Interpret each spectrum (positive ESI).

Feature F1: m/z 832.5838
184.0733 6 C5H15NO4P+
185.0760 1
385.2765 1
535.4400 1
597.4924 1
614.6174 1
627.5331 2 C41H71O4+
649.5187 11
649.5859 1
772.6019 1
773.5104 13 C45H74O8P+ (loss of C3H9N)
773.5633 1
789.5722 2 C46H80NO7P+•
797.6663 9
803.6424 1
815.6827 1
825.6832 1
832.5844 100 C48H83NO8P+ (precursor)
Result: Ion C48H83NO8P+, likely [M+H]+ of C48H82NO8P; structure open. Estimated probability 0.86. RT = 8.4 min

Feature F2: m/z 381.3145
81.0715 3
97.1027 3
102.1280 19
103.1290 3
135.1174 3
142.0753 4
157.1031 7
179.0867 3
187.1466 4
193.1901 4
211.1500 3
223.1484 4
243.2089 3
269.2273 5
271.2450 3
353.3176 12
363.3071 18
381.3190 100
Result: Losses from the precursor: CO to 353.3176. Low-mass fragments fit 135.1174 C10H15+, 102.1280 C6H16N+. Formula: undetermined. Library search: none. RT = 8.7 min

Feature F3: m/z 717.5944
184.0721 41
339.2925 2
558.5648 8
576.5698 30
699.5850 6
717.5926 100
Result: Composition C40H82N2O6P+; not identified further. RT = 7.3 min

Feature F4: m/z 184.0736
56.0526 2
60.0827 4
71.0744 9
80.9749 3
86.0976 27
98.9851 17 H4O4P+ (loss of C5H11N)
125.0002 40 C2H6O4P+ (loss of C3H9N)
166.0639 3 C5H13NO3P+ (loss of H2O)
184.0735 100 C5H15NO4P+ (precursor)
Result: Best ion formula, uncertain: C5H15NO4P+. This spectrum alone may not be enough to confirm it. Estimated probability 0.54. RT = 7.9 min

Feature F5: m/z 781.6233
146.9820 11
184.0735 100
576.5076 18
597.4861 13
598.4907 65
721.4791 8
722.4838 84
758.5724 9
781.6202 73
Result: [M+H]+ of SM 40:4;O2, C45H85N2O6P. RT = 6.3 min

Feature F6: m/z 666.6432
264.2678 1 C18H34N+
282.2794 1 C18H36NO+
283.2622 1 C18H35O2+
300.2916 1 C18H38NO2+
311.2950 20 C20H39O2+
341.0184 1
369.3387 2 C23H45O3+
610.3900 1
630.6190 2 C42H80NO2+ (loss of 2 H2O)
631.5615 9
648.6302 12 C42H82NO3+ (loss of H2O)
649.5572 2
666.6413 100 C42H84NO4+ (precursor)
Result: Tentatively the lipid Cer 42:1;O3 (C42H83NO4, [M+H]+). Estimated probability 0.50. RT = 8.3 min

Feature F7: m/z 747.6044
184.0739 53 C5H15NO4P+
465.3441 3 C23H50N2O5P+
491.3597 2 C25H52N2O5P+
564.4765 2 C31H67NO5P+
687.3212 3
729.5977 7
747.6019 100 C41H84N2O7P+ (precursor)
Result: Probably SM 36:1;O3, C41H83N2O7P, as [M+H]+. Estimated probability 0.74. RT = 5.7 min

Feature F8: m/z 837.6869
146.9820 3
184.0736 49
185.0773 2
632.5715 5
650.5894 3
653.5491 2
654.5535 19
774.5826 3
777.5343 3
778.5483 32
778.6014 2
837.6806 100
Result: Probably SM 44:4;O2, C49H93N2O6P, as [M+H]+. RT = 7.6 min

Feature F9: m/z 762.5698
184.0734 14 C5H15NO4P+
476.3154 1 C24H47NO6P+
502.3307 1 C26H49NO6P+
573.4901 2
577.5216 1 C37H69O4+
579.4993 2 C36H67O5+
621.4896 15 C34H70O7P+
703.4913 2 C38H72O9P+ (loss of C3H9N)
762.5640 100 C41H81NO9P+ (precursor)
Result: Tentatively the lipid PS O-35:1 (C41H80NO9P, [M+H]+). Estimated probability 0.65. RT = 5.8 min

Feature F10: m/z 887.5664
184.0726 9
341.3054 13 C21H41O3+
627.5360 100 C41H71O4+
704.5776 7
887.5707 31 C47H84O13P+ (precursor)
Result: Tentatively the lipid PI 38:4 (C47H83O13P, [M+H]+). Estimated probability 0.59. RT = 5.9 min

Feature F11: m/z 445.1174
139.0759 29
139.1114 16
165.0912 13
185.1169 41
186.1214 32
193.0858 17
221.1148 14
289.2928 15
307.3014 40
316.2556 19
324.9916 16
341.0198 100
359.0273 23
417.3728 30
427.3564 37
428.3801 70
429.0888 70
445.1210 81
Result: Formula: undetermined. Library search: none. RT = 5.6 min

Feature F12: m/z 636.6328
250.2537 9 C17H32N+
264.2693 23 C18H34N+
282.2796 5 C18H36NO+
600.6108 6 C41H78NO+ (loss of 2 H2O)
618.6201 100 C41H80NO2+ (loss of H2O)
636.6293 39 C41H82NO3+ (precursor)
Result: Tentatively the lipid Cer 41:1;O2 (C41H81NO3, [M+H]+). Estimated probability 0.55. RT = 8.8 min

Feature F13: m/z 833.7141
184.0731 24 C5H15NO4P+
386.2761 2
649.5226 1
650.5212 7
650.5856 11 C37H81NO5P+
650.6406 2
773.5134 2
774.5110 8
774.5785 20
774.6348 4 C44H89NO7P+ (loss of C3H9N)
798.6648 2
804.1296 1
820.6630 3
830.9675 1
833.7079 100 C47H98N2O7P+ (precursor)
Result: Ion C47H98N2O7P+, likely [M+H]+ of C47H97N2O7P; structure open. Estimated probability 0.89. RT = 8.2 min

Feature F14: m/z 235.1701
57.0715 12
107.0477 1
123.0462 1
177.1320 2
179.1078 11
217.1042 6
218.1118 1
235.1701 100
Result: Best ion formula, uncertain: C15H23O2+. This spectrum alone may not be enough to confirm it. RT = 8.3 min

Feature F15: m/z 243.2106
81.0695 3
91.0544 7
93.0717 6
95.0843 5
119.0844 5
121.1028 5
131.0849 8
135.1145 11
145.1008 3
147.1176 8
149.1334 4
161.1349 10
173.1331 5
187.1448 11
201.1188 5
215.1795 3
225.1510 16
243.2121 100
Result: Best ion formula, uncertain: C18H27+. Another ion of the same compound would help confirm this. RT = 9.1 min

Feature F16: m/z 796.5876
162.9569 1
184.0730 20 C5H15NO4P+
198.0894 5 C6H17NO4P+
613.4647 1
737.4553 8
796.5870 100 C45H83NO8P+ (precursor)
Result: Best ion formula, uncertain: C45H83NO8P+. Estimated probability 0.88. RT = 6.4 min

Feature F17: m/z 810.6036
184.0729 22 C5H15NO4P+
185.0767 1
370.1738 1
588.3398 1
625.5190 1
751.5212 1
752.5272 1 C42H75NO8P+ (loss of C4H10)
792.5933 16 C46H83NO7P+ (loss of H2O)
806.5117 9
810.6004 100 C46H85NO8P+ (precursor)
Result: Ion C46H85NO8P+, likely [M+H]+ of C46H84NO8P; structure open. Likely class: Glycerophospholipids. Estimated probability 0.86. RT = 5.6 min

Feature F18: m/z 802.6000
124.9980 3
184.0720 39 C9H12O4+•
478.3298 3 C24H49NO6P+
479.3324 2
526.3282 3
527.3293 2
674.4276 2
782.5661 7
802.5952 100 C44H85NO9P+ (precursor)
Result: Best ion formula, uncertain: C44H85NO9P+. A better scan would help confirm this. Estimated probability 0.77. RT = 6.3 min

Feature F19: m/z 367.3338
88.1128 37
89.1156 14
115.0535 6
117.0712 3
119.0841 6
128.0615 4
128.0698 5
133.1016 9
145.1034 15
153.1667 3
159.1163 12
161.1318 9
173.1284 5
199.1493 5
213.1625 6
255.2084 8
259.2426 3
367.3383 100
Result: Low-mass fragments fit 159.1163 C12H15+, 133.1016 C10H13+, 115.0535 C9H7+, 88.1128 C5H14N+. Formula: undetermined. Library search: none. RT = 5.6 min

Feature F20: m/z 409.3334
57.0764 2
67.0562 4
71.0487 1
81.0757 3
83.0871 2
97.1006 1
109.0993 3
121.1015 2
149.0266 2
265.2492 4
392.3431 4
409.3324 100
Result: Low-mass fragments fit 121.1015 C9H13+, 97.1006 C7H13+. Formula: undetermined. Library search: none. RT = 8.9 min

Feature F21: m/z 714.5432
337.2754 73 C21H37O3+
378.2791 33
573.5256 8 C38H69O3+
696.5366 3 C40H75NO6P+ (loss of H2O)
714.5453 100 C40H77NO7P+ (precursor)
Result: Best ion formula, uncertain: C40H77NO7P+. RT = 7.1 min

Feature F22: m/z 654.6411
264.2691 2 C18H34N+
282.2791 3 C18H36NO+
300.2883 3 C18H38NO2+
318.3013 2 C18H40NO3+
354.3749 1 C23H48NO+
355.2843 4 C21H39O4+
381.2995 4
409.3297 2
521.4525 2
549.4890 5
577.5164 2
606.6183 2 C40H80NO2+ (loss of CH4O2)
618.6197 5 C41H80NO2+ (loss of 2 H2O)
636.6290 30 C41H82NO3+ (loss of H2O)
644.5975 5
654.6404 100 C41H84NO4+ (precursor)
Result: Tentatively the lipid Cer 41:0;O3 (C41H83NO4, [M+H]+). Estimated probability 0.67. RT = 8.5 min

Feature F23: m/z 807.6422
146.9818 5
184.0738 100 C5H15NO4P+
185.0768 9
602.5236 7
623.5038 5
624.5058 34
748.4992 41
Result: Tentatively the lipid SM 42:5;O2 (C47H87N2O6P, [M+H]+). Estimated probability 0.69. RT = 6.5 min

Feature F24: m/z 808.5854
146.9809 1 C2H5NaO4P+
184.0731 5
420.3289 1 C29H42NO+
603.5363 2
624.6268 1 C40H82NO3+
625.5181 7
625.5709 1 C39H78O3P+
625.6329 2
667.6011 1 C43H80NaO3+
748.6199 1
749.5084 12 C41H75NaO8P+ (loss of C3H9N)
749.6237 8
805.9924 1
808.5845 100 C44H84NNaO8P+ (precursor)
Result: Tentatively the lipid PC 36:2 (C44H84NO8P, [M+Na]+). Estimated probability 0.50. RT = 8.2 min

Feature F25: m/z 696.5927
135.1147 3
147.1161 8 C11H15+
161.1320 3 C12H17+
311.2975 56
365.3194 3
369.3525 53 C27H45+
581.5370 23
661.5545 7
696.5975 100 C43H79NNaO4+ (precursor)
Result: Composition C43H79NNaO4+; not identified further. Another ion of the same compound would help confirm this. Estimated probability 0.93. RT = 8.1 min

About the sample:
Run details: run type: pooled QC
Data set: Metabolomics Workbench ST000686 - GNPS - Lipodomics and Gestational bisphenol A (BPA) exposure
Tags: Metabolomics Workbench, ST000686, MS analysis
